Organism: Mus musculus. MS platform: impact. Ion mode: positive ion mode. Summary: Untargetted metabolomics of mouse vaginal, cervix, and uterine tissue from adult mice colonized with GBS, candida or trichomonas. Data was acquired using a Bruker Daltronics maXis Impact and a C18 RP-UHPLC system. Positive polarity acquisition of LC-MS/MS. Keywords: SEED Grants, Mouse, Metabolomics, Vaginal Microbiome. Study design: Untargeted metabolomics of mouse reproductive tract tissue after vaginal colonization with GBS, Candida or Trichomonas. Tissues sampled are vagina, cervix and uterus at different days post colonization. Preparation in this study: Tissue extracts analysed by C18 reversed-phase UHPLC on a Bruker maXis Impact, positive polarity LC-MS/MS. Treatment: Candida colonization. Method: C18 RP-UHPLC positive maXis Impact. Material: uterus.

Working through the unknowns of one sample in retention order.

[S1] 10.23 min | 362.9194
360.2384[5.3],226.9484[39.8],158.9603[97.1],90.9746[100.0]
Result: Likely inorganic or metal-containing ion. Confidence 0.80.

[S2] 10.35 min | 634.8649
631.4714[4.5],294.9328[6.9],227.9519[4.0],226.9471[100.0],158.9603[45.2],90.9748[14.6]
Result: Likely inorganic or metal-containing ion. Confidence 0.80.

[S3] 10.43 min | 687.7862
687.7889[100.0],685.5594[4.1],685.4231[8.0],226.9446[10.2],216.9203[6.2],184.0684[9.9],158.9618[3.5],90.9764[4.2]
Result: Likely inorganic or metal-containing ion. Confidence 0.80.

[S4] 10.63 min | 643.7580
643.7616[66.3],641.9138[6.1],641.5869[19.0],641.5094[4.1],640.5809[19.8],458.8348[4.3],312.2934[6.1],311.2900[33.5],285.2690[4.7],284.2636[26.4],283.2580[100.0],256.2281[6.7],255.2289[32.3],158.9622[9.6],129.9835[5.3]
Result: Likely inorganic or metal-containing ion. A better scan would help confirm this. Confidence 0.78.

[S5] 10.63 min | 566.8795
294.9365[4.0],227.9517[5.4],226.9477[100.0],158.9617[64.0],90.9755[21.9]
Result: Likely inorganic or metal-containing ion. Confidence 0.80.

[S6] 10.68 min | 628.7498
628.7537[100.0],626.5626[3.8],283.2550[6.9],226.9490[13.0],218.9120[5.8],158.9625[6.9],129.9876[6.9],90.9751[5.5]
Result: Likely inorganic or metal-containing ion. Confidence 0.80.

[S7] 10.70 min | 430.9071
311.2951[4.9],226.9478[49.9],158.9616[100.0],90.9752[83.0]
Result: Likely inorganic or metal-containing ion. Confidence 0.80.

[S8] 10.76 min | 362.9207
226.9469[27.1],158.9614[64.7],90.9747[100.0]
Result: Likely inorganic or metal-containing ion. Confidence 0.80.

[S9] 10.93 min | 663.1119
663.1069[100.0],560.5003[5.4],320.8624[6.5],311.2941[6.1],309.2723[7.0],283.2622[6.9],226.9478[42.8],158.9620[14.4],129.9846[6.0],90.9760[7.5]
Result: Likely inorganic or metal-containing ion. Confidence 0.80.

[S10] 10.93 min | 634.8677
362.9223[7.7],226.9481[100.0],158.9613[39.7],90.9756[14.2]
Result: Likely inorganic or metal-containing ion. Confidence 0.80.

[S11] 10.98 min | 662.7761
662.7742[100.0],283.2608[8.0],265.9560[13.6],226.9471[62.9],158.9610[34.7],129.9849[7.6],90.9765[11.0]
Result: Likely inorganic or metal-containing ion. Confidence 0.80.

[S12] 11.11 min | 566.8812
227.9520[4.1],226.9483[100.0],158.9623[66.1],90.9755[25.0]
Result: Likely inorganic or metal-containing ion. Confidence 0.80.

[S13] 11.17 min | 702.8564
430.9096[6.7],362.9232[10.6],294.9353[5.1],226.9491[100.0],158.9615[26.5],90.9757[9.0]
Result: Likely salt cluster ion: C7H14O21P2Na9+. Confidence 0.82.

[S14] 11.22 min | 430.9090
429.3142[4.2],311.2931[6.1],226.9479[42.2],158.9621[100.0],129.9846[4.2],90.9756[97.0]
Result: Likely inorganic or metal-containing ion. Confidence 0.80.

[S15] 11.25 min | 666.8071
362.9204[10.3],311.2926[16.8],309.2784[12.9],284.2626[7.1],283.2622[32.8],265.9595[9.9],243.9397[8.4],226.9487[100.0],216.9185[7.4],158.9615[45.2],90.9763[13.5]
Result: Likely inorganic or metal-containing ion. Confidence 0.80.

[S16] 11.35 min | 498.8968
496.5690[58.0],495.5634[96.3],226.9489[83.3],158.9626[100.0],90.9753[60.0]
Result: Likely inorganic or metal-containing ion. Confidence 0.80.

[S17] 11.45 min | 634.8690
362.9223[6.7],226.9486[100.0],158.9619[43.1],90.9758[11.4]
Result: Likely inorganic or metal-containing ion. Confidence 0.80.

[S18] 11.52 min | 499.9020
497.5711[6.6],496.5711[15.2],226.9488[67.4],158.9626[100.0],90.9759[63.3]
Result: Likely inorganic or metal-containing ion. Confidence 0.80.

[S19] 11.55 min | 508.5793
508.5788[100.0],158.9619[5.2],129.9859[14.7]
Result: Likely inorganic or metal-containing ion. A better scan would help confirm this. Confidence 0.78.

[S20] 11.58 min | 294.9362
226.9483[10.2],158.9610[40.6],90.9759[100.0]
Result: Likely inorganic or metal-containing ion. Confidence 0.80.

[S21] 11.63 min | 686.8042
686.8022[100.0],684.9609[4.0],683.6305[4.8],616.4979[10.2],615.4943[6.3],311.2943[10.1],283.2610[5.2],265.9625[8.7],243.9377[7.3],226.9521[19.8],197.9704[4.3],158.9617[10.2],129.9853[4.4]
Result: Likely inorganic or metal-containing ion. Confidence 0.80.

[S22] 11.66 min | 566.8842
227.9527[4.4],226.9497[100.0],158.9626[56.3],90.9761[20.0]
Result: Likely inorganic or metal-containing ion. Confidence 0.80.
